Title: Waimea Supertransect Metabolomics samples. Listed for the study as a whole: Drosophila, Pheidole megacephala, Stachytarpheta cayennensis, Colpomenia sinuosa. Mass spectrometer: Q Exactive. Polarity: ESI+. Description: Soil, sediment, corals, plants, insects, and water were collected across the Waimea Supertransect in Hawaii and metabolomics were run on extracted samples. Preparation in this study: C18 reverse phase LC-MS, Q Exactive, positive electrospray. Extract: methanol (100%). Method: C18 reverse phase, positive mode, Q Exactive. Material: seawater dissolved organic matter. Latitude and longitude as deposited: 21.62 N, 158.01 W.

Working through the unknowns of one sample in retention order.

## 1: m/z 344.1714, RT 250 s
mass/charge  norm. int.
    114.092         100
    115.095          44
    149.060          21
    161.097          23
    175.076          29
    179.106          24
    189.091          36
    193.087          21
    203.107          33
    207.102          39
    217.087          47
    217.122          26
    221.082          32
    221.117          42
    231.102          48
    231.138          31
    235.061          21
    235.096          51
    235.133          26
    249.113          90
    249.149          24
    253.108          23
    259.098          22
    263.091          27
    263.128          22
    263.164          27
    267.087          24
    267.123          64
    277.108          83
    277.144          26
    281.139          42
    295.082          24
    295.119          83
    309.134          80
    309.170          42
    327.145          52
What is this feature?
Reads as calcium adduct ion (CaC13H31NO5Na+).

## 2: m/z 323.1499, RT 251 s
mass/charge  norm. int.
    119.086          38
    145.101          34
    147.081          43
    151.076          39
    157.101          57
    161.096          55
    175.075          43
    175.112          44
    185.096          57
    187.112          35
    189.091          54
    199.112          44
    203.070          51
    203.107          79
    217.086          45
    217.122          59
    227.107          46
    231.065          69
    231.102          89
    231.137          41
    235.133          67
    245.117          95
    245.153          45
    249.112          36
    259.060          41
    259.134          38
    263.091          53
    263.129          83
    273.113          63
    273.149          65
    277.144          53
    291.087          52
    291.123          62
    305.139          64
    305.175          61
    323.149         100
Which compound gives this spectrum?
Likely formula C17H22O6 ([M+H]+, ion C17H23O6+).
Peaks:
  323.149 precursor
  305.139 C17H21O5+ (H2O lost)
  291.123 C16H19O5+ (CH4O lost)
  277.144 C16H21O4+ (CH2O2 lost)
  273.113 C16H17O4+ (CH6O2 lost)
  263.129 C15H19O4+ (C2H4O2 lost)
  259.134 C16H19O3+ (CH2O2 + H2O lost)
  245.117 C15H17O3+ (C2H6O3 lost)
  235.133 C14H19O3+ (C3H4O3 lost)
  231.102 C14H15O3+ (C3H8O3 lost)
  227.107 C15H15O2+ (C2H8O4 lost)
  217.122 C14H17O2+ (C3H6O4 lost)
  217.086 C13H13O3+ (C4H10O3 lost)
  203.107 C13H15O2+ (C4H8O4 lost)
  203.070 C12H11O3+ (C5H12O3 lost)
  199.112 C14H15O+ (C3H8O5 lost)
  189.091 C12H13O2+ (C5H10O4 lost)
  187.112 C13H15O+ (C4H8O5 lost)
  185.096 C13H13O+ (C4H10O5 lost)
  175.112 C12H15O+ (C5H8O5 lost)
  175.075 C11H11O2+ (C6H12O4 lost)
  161.096 C11H13O+ (C6H10O5 lost)
  157.101 C12H13+ (C5H10O6 lost)
  151.076 C9H11O2+ (C8H12O4 lost)
  147.081 C10H11O+ (C7H12O5 lost)
  145.101 C11H13+ (C6H10O6 lost)
  119.086 C9H11+

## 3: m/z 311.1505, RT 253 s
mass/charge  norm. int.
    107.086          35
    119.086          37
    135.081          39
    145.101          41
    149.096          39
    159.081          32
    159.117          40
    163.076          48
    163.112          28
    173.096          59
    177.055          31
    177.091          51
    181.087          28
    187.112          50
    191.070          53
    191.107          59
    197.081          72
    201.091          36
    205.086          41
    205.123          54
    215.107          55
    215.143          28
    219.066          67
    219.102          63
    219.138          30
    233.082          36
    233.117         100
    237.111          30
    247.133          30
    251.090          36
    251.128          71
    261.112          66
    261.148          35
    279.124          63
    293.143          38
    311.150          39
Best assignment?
Best ion formula, uncertain: C16H23O6+. This scan alone may not settle the call.
Peaks:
  311.150 precursor
  279.124 C15H19O5+ (CH4O lost)
  261.112 C15H17O4+ (CH6O2 lost)
  251.128 C14H19O4+ (C2H4O2 lost)
  247.133 C15H19O3+ (CH2O2 + H2O lost)
  233.117 C14H17O3+ (C2H6O3 lost)
  233.082 C13H13O4+ (C3H10O2 lost)
  219.138 C14H19O2+ (C2H4O4 lost)
  219.102 C13H15O3+ (C3H8O3 lost)
  215.107 C14H15O2+ (C2H8O4 lost)
  205.123 C13H17O2+ (C3H6O4 lost)
  205.086 C12H13O3+ (C4H10O3 lost)
  201.091 C13H13O2+ (C3H10O4 lost)
  197.081 C10H13O4+ (C6H10O2 lost)
  191.107 C12H15O2+ (C4H8O4 lost)
  191.070 C11H11O3+ (C5H12O3 lost)
  187.112 C13H15O+ (C3H8O5 lost)
  181.087 C10H13O3+ (C6H10O3 lost)
  177.091 C11H13O2+ (C5H10O4 lost)
  177.055 C10H9O3+ (C6H14O3 lost)
  173.096 C12H13O+ (C4H10O5 lost)
  163.112 C11H15O+ (C5H8O5 lost)
  163.076 C10H11O2+ (C6H12O4 lost)
  159.117 C12H15+ (C4H8O6 lost)
  159.081 C11H11O+ (C5H12O5 lost)
  149.096 C10H13O+ (C6H10O5 lost)
  145.101 C11H13+ (C5H10O6 lost)
  135.081 C9H11O+ (C7H12O5 lost)
  119.086 C9H11+ (C7H12O6 lost)
  107.086 C8H11+

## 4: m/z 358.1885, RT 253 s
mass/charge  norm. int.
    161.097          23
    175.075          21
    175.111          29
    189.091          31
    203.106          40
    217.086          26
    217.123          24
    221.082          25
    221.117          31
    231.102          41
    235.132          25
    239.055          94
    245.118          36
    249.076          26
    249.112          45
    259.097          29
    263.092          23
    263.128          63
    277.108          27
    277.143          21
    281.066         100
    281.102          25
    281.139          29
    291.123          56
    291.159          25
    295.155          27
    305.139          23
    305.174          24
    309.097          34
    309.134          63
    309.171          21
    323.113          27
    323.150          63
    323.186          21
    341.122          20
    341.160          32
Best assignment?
Formula: undetermined. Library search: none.

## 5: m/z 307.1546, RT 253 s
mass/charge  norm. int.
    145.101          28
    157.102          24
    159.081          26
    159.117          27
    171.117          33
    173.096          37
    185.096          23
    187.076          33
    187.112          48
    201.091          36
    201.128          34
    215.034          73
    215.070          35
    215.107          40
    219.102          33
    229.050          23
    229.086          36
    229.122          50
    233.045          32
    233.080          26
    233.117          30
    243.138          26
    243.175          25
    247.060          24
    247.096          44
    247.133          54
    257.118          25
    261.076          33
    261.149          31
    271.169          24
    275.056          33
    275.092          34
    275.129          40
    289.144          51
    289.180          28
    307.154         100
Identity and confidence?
The ion is C17H23O5+.
Peaks:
  307.154 precursor
  289.144 C17H21O4+ (H2O lost)
  275.129 C16H19O4+ (CH4O lost)
  261.149 C16H21O3+ (CH2O2 lost)
  257.118 C16H17O3+ (CH6O2 lost)
  247.133 C15H19O3+ (C2H4O2 lost)
  243.138 C16H19O2+ (CH2O2 + H2O lost)
  229.122 C15H17O2+ (C2H6O3 lost)
  229.086 C14H13O3+ (C3H10O2 lost)
  219.102 C13H15O3+ (C4H8O2 lost)
  215.107 C14H15O2+ (C3H8O3 lost)
  201.128 C14H17O+ (C3H6O4 lost)
  201.091 C13H13O2+ (C4H10O3 lost)
  187.112 C13H15O+ (C4H8O4 lost)
  187.076 C12H11O2+ (C5H12O3 lost)
  185.096 C13H13O+ (C4H10O4 lost)
  173.096 C12H13O+ (C5H10O4 lost)
  171.117 C13H15+ (C4H8O5 lost)
  159.117 C12H15+ (C5H8O5 lost)
  159.081 C11H11O+ (C6H12O4 lost)
  157.102 C12H13+ (C5H10O5 lost)
  145.101 C11H13+ (C6H10O5 lost)

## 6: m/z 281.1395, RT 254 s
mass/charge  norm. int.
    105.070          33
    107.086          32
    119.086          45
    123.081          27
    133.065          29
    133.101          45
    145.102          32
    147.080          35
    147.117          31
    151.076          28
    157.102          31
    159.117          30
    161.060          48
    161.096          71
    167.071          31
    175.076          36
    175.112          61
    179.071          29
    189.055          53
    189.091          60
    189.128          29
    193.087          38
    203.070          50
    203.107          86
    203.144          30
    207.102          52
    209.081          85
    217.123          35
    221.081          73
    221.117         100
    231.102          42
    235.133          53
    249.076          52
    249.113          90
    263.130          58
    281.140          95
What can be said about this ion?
Best ion formula, uncertain: C15H21O5+.
Possible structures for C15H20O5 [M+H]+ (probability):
  C=C1C(=O)OC2C1CCC(C)C1(CCC(=O)O1)C2(C)O: 4%
  COC(=O)C1=CC2C(O)C(C)(C)CC23CC(=O)OCC13: 4%
  C=C(C)C1(C=CC(=CO)C(=O)OC)OC(=O)CC1(C)C: 3%
  not listed: 89%
Peaks:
  281.140 precursor
  263.130 C15H19O4+ (H2O lost)
  249.113 C14H17O4+ (CH4O lost)
  235.133 C14H19O3+ (CH2O2 lost)
  231.102 C14H15O3+ (CH6O2 lost)
  221.081 C12H13O4+ (C3H8O lost)
  217.123 C14H17O2+ (CH2O2 + H2O lost)
  209.081 C11H13O4+ (C4H8O lost)
  207.102 C12H15O3+ (C3H6O2 lost)
  203.144 C14H19O+ (CH2O4 lost)
  203.107 C13H15O2+ (C2H6O3 lost)
  203.070 C12H11O3+ (C3H10O2 lost)
  193.087 C11H13O3+ (C4H8O2 lost)
  189.128 C13H17O+ (C2H4O4 lost)
  189.091 C12H13O2+ (C3H8O3 lost)
  179.071 C10H11O3+ (C5H10O2 lost)
  175.112 C12H15O+ (C3H6O4 lost)
  175.076 C11H11O2+ (C4H10O3 lost)
  167.071 C9H11O3+ (C6H10O2 lost)
  161.096 C11H13O+ (C4H8O4 lost)
  161.060 C10H9O2+ (C5H12O3 lost)
  159.117 C12H15+ (C3H6O5 lost)
  157.102 C12H13+ (C3H8O5 lost)
  151.076 C9H11O2+ (C6H10O3 lost)
  147.117 C11H15+ (C4H6O5 lost)
  147.080 C10H11O+ (C5H10O4 lost)
  145.102 C11H13+ (C4H8O5 lost)
  133.101 C10H13+ (C5H8O5 lost)
  133.065 C9H9O+ (C6H12O4 lost)
  123.081 C8H11O+ (C7H10O4 lost)
  119.086 C9H11+ (C6H10O5 lost)
  107.086 C8H11+ (C7H10O5 lost)
  105.070 C8H9+ (C7H12O5 lost)

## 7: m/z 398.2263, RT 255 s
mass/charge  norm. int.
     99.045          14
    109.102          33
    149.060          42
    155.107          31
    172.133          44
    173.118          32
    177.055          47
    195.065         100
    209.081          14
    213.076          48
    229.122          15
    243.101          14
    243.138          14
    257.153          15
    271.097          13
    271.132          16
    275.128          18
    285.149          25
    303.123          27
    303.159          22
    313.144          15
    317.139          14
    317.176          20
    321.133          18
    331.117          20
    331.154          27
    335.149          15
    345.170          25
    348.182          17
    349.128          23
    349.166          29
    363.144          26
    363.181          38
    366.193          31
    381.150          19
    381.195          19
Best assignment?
Low-mass fragments fit 173.118 C9H17O3+, 109.102 C8H13+, 99.045 C5H7O2+. Formula: undetermined. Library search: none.

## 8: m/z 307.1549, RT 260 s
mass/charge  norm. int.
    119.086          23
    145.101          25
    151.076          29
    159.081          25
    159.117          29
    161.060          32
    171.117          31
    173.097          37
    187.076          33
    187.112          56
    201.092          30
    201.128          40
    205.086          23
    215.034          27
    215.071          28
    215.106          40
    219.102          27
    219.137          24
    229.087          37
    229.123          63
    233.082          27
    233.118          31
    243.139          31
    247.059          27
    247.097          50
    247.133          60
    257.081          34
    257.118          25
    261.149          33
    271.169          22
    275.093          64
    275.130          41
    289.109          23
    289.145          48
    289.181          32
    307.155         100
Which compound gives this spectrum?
The ion is C17H23O5+.
Peaks:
  307.155 precursor
  289.145 C17H21O4+ (H2O lost)
  275.130 C16H19O4+ (CH4O lost)
  261.149 C16H21O3+ (CH2O2 lost)
  257.118 C16H17O3+ (CH6O2 lost)
  247.133 C15H19O3+ (C2H4O2 lost)
  247.097 C14H15O4+ (C3H8O lost)
  243.139 C16H19O2+ (CH2O2 + H2O lost)
  233.118 C14H17O3+ (C3H6O2 lost)
  233.082 C13H13O4+ (C4H10O lost)
  229.123 C15H17O2+ (C2H6O3 lost)
  229.087 C14H13O3+ (C3H10O2 lost)
  219.102 C13H15O3+ (C4H8O2 lost)
  215.106 C14H15O2+ (C3H8O3 lost)
  205.086 C12H13O3+ (C5H10O2 lost)
  201.128 C14H17O+ (C3H6O4 lost)
  201.092 C13H13O2+ (C4H10O3 lost)
  187.112 C13H15O+ (C4H8O4 lost)
  187.076 C12H11O2+ (C5H12O3 lost)
  173.097 C12H13O+ (C5H10O4 lost)
  171.117 C13H15+ (C4H8O5 lost)
  161.060 C10H9O2+ (C7H14O3 lost)
  159.117 C12H15+ (C5H8O5 lost)
  159.081 C11H11O+ (C6H12O4 lost)
  151.076 C9H11O2+ (C8H12O3 lost)
  145.101 C11H13+ (C6H10O5 lost)
  119.086 C9H11+ (C8H12O5 lost)

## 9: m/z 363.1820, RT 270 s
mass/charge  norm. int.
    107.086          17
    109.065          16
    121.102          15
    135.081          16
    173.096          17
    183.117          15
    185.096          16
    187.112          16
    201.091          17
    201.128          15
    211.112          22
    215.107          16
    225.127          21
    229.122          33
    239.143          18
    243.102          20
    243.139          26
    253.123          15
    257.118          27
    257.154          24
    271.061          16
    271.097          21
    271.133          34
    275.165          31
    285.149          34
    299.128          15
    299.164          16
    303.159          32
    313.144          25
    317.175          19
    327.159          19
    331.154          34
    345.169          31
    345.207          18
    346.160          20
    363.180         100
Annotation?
Likely formula C20H26O6 ([M+H]+, ion C20H27O6+). This scan alone may not settle the call.
Peaks:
  363.180 precursor
  331.154 C19H23O5+ (CH4O lost)
  327.159 C20H23O4+ (2 H2O lost)
  317.175 C19H25O4+ (CH2O2 lost)
  313.144 C19H21O4+ (CH6O2 lost)
  303.159 C18H23O4+ (C2H4O2 lost)
  299.164 C19H23O3+ (CH2O2 + H2O lost)
  299.128 C18H19O4+ (C2H8O2 lost)
  285.149 C18H21O3+ (C2H6O3 lost)
  275.165 C17H23O3+ (C3H4O3 lost)
  271.133 C17H19O3+ (C3H8O3 lost)
  257.154 C17H21O2+ (C3H6O4 lost)
  257.118 C16H17O3+ (C4H10O3 lost)
  253.123 C17H17O2+ (C3H10O4 lost)
  243.139 C16H19O2+ (C4H8O4 lost)
  243.102 C15H15O3+ (C5H12O3 lost)
  239.143 C17H19O+ (C3H8O5 lost)
  229.122 C15H17O2+ (C5H10O4 lost)
  225.127 C16H17O+ (C4H10O5 lost)
  215.107 C14H15O2+ (C6H12O4 lost)
  211.112 C15H15O+ (C5H12O5 lost)
  201.128 C14H17O+ (C6H10O5 lost)
  201.091 C13H13O2+ (C7H14O4 lost)
  187.112 C13H15O+ (C7H12O5 lost)
  185.096 C13H13O+ (C7H14O5 lost)
  183.117 C14H15+ (C6H12O6 lost)
  173.096 C12H13O+ (C8H14O5 lost)
  135.081 C9H11O+
  121.102 C9H13+
  109.065 C7H9O+
  107.086 C8H11+

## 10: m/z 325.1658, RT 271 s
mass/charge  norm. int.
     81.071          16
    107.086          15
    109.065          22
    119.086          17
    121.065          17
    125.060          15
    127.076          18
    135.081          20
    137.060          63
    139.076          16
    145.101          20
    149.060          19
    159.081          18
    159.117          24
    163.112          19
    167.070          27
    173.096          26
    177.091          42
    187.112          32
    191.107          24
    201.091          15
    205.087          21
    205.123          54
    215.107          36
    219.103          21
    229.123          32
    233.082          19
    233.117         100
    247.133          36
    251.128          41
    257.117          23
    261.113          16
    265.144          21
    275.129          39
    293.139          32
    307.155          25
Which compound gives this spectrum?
Likely formula C17H24O6 ([M+H]+, ion C17H25O6+).
Peaks:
  307.155 C17H23O5+ (H2O lost)
  293.139 C16H21O5+ (CH4O lost)
  275.129 C16H19O4+ (CH6O2 lost)
  265.144 C15H21O4+ (C2H4O2 lost)
  261.113 C15H17O4+ (C2H8O2 lost)
  257.117 C16H17O3+ (CH8O3 lost)
  251.128 C14H19O4+ (C3H6O2 lost)
  247.133 C15H19O3+ (C2H6O3 lost)
  233.117 C14H17O3+ (C3H8O3 lost)
  229.123 C15H17O2+ (C2H8O4 lost)
  219.103 C13H15O3+ (C4H10O3 lost)
  215.107 C14H15O2+ (C3H10O4 lost)
  205.123 C13H17O2+ (C4H8O4 lost)
  205.087 C12H13O3+ (C5H12O3 lost)
  191.107 C12H15O2+ (C5H10O4 lost)
  187.112 C13H15O+ (C4H10O5 lost)
  177.091 C11H13O2+ (C6H12O4 lost)
  173.096 C12H13O+ (C5H12O5 lost)
  167.070 C9H11O3+ (C8H14O3 lost)
  163.112 C11H15O+ (C6H10O5 lost)
  159.117 C12H15+ (C5H10O6 lost)
  159.081 C11H11O+ (C6H14O5 lost)
  149.060 C9H9O2+ (C8H16O4 lost)
  145.101 C11H13+ (C6H12O6 lost)
  139.076 C8H11O2+ (C9H14O4 lost)
  137.060 C8H9O2+ (C9H16O4 lost)
  135.081 C9H11O+ (C8H14O5 lost)
  127.076 C7H11O2+ (C10H14O4 lost)
  125.060 C7H9O2+
  121.065 C8H9O+
  119.086 C9H11+
  109.065 C7H9O+
  107.086 C8H11+
  81.071 C6H9+

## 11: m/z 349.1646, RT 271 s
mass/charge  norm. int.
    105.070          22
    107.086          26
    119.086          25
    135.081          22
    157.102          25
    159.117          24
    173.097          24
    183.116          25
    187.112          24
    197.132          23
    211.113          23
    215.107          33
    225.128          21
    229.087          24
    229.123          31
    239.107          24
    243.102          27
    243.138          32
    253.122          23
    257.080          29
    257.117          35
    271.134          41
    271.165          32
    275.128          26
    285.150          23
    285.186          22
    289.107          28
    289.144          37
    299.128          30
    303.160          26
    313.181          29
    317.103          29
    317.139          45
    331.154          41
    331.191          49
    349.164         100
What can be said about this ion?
The ion is C19H25O6+.
Peaks:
  349.164 precursor
  331.154 C19H23O5+ (H2O lost)
  317.139 C18H21O5+ (CH4O lost)
  303.160 C18H23O4+ (CH2O2 lost)
  299.128 C18H19O4+ (CH6O2 lost)
  289.144 C17H21O4+ (C2H4O2 lost)
  289.107 C16H17O5+ (C3H8O lost)
  285.150 C18H21O3+ (CH2O2 + H2O lost)
  275.128 C16H19O4+ (C3H6O2 lost)
  271.134 C17H19O3+ (C2H6O3 lost)
  257.117 C16H17O3+ (C3H8O3 lost)
  253.122 C17H17O2+ (C2H8O4 lost)
  243.138 C16H19O2+ (C3H6O4 lost)
  243.102 C15H15O3+ (C4H10O3 lost)
  239.107 C16H15O2+ (C3H10O4 lost)
  229.123 C15H17O2+ (C4H8O4 lost)
  229.087 C14H13O3+ (C5H12O3 lost)
  225.128 C16H17O+ (C3H8O5 lost)
  215.107 C14H15O2+ (C5H10O4 lost)
  211.113 C15H15O+ (C4H10O5 lost)
  197.132 C15H17+ (C4H8O6 lost)
  187.112 C13H15O+ (C6H10O5 lost)
  173.097 C12H13O+ (C7H12O5 lost)
  159.117 C12H15+ (C7H10O6 lost)
  157.102 C12H13+ (C7H12O6 lost)
  135.081 C9H11O+
  119.086 C9H11+
  107.086 C8H11+
  105.070 C8H9+

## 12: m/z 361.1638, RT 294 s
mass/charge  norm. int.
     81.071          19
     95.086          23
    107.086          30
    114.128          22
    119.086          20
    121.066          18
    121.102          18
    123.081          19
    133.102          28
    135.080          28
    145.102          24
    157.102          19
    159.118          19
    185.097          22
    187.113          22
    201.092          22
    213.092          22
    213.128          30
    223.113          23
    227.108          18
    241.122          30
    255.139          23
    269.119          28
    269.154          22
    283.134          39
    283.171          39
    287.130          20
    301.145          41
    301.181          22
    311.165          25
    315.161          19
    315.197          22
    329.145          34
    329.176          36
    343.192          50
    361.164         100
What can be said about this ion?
The ion is C20H25O6+.
Peaks:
  361.164 precursor
  315.161 C19H23O4+ (CH2O2 lost)
  301.145 C18H21O4+ (C2H4O2 lost)
  287.130 C17H19O4+ (C3H6O2 lost)
  283.171 C19H23O2+ (CH2O4 lost)
  283.134 C18H19O3+ (C2H6O3 lost)
  269.154 C18H21O2+ (C2H4O4 lost)
  269.119 C17H17O3+ (C3H8O3 lost)
  255.139 C17H19O2+ (C3H6O4 lost)
  241.122 C16H17O2+ (C4H8O4 lost)
  227.108 C15H15O2+ (C5H10O4 lost)
  223.113 C16H15O+ (C4H10O5 lost)
  213.128 C15H17O+ (C5H8O5 lost)
  213.092 C14H13O2+ (C6H12O4 lost)
  201.092 C13H13O2+ (C7H12O4 lost)
  187.113 C13H15O+ (C7H10O5 lost)
  185.097 C13H13O+ (C7H12O5 lost)
  159.118 C12H15+
  157.102 C12H13+
  145.102 C11H13+
  135.080 C9H11O+
  133.102 C10H13+
  123.081 C8H11O+
  121.102 C9H13+
  121.066 C8H9O+
  119.086 C9H11+
  107.086 C8H11+
  95.086 C7H11+
  81.071 C6H9+

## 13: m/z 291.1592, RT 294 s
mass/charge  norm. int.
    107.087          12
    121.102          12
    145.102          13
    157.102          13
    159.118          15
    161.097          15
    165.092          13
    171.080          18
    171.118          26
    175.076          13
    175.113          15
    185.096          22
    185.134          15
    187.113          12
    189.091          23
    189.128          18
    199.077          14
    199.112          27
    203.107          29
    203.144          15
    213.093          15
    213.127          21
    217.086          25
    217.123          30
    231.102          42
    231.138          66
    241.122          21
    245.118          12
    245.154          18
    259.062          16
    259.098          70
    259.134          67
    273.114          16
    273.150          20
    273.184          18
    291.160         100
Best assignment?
The ion is C17H23O4+.
Peaks:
  291.160 precursor
  273.150 C17H21O3+ (H2O lost)
  259.134 C16H19O3+ (CH4O lost)
  245.154 C16H21O2+ (CH2O2 lost)
  245.118 C15H17O3+ (C2H6O lost)
  241.122 C16H17O2+ (CH6O2 lost)
  231.138 C15H19O2+ (C2H4O2 lost)
  231.102 C14H15O3+ (C3H8O lost)
  217.123 C14H17O2+ (C3H6O2 lost)
  217.086 C13H13O3+ (C4H10O lost)
  213.093 C14H13O2+ (C3H10O2 lost)
  203.144 C14H19O+ (C3H4O3 lost)
  203.107 C13H15O2+ (C4H8O2 lost)
  199.112 C14H15O+ (C3H8O3 lost)
  189.128 C13H17O+ (C4H6O3 lost)
  189.091 C12H13O2+ (C5H10O2 lost)
  187.113 C13H15O+ (C4H8O3 lost)
  185.134 C14H17+ (C3H6O4 lost)
  185.096 C13H13O+ (C4H10O3 lost)
  175.113 C12H15O+ (C5H8O3 lost)
  175.076 C11H11O2+ (C6H12O2 lost)
  171.118 C13H15+ (C4H8O4 lost)
  165.092 C10H13O2+ (C7H10O2 lost)
  161.097 C11H13O+ (C6H10O3 lost)
  159.118 C12H15+ (C5H8O4 lost)
  157.102 C12H13+ (C5H10O4 lost)
  145.102 C11H13+ (C6H10O4 lost)
  121.102 C9H13+ (C8H10O4 lost)
  107.087 C8H11+ (C9H12O4 lost)

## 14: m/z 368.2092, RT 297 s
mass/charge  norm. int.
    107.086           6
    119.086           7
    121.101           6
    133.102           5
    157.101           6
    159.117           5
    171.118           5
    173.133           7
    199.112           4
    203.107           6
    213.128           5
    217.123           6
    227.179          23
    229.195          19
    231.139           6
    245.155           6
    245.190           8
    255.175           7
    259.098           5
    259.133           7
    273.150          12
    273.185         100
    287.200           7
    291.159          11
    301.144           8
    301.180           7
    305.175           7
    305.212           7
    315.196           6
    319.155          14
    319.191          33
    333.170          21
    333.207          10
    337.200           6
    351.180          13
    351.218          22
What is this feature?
Low-mass fragments fit 173.133 C13H17+, 133.102 C10H13+, 121.101 C9H13+, 119.086 C9H11+, 107.086 C8H11+. Formula: undetermined. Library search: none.

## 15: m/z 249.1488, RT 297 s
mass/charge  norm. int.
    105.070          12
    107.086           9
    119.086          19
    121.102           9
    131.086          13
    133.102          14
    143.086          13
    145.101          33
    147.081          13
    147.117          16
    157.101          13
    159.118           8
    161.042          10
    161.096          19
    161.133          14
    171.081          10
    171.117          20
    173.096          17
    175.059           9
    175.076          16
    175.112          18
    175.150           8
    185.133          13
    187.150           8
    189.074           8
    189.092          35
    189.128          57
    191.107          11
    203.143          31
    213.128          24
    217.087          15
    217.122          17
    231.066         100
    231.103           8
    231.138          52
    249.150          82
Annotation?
Likely formula C15H20O3 ([M+H]+, ion C15H21O3+).
Peaks:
  249.150 precursor
  231.138 C15H19O2+ (H2O lost)
  213.128 C15H17O+ (2 H2O lost)
  203.143 C14H19O+ (CH2O2 lost)
  191.107 C12H15O2+ (C3H6O lost)
  189.128 C13H17O+ (C2H4O2 lost)
  189.092 C12H13O2+ (C3H8O lost)
  187.150 C14H19+ (CH2O3 lost)
  185.133 C14H17+ (CH2O2 + H2O lost)
  175.150 C13H19+ (C2H2O3 lost)
  175.112 C12H15O+ (C3H6O2 lost)
  175.076 C11H11O2+ (C4H10O lost)
  173.096 C12H13O+ (C3H8O2 lost)
  171.117 C13H15+ (C2H6O3 lost)
  171.081 C12H11O+ (C3H10O2 lost)
  161.133 C12H17+ (C3H4O3 lost)
  161.096 C11H13O+ (C4H8O2 lost)
  159.118 C12H15+ (C3H6O3 lost)
  157.101 C12H13+ (C3H8O3 lost)
  147.117 C11H15+ (C4H6O3 lost)
  147.081 C10H11O+ (C5H10O2 lost)
  145.101 C11H13+ (C4H8O3 lost)
  143.086 C11H11+ (C4H10O3 lost)
  133.102 C10H13+ (C5H8O3 lost)
  131.086 C10H11+ (C5H10O3 lost)
  121.102 C9H13+ (C6H8O3 lost)
  119.086 C9H11+ (C6H10O3 lost)
  107.086 C8H11+ (C7H10O3 lost)
  105.070 C8H9+ (C7H12O3 lost)

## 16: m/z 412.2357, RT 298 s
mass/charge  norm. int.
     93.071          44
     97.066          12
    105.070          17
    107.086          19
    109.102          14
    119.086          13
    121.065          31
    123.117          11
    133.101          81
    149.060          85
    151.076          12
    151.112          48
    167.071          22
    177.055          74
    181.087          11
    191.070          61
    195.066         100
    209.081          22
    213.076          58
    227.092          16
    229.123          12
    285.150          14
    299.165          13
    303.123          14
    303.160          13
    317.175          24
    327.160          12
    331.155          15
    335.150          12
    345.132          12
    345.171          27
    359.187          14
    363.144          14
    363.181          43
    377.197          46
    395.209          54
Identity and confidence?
Low-mass fragments fit 151.076 C9H11O2+, 133.101 C10H13+, 123.117 C9H15+, 121.065 C8H9O+, 119.086 C9H11+, 109.102 C8H13+, 107.086 C8H11+, 105.070 C8H9+, 97.066 C6H9O+, 93.071 C7H9+. Formula candidates: C20H35N3O4P+ (79% of fragment height). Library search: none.
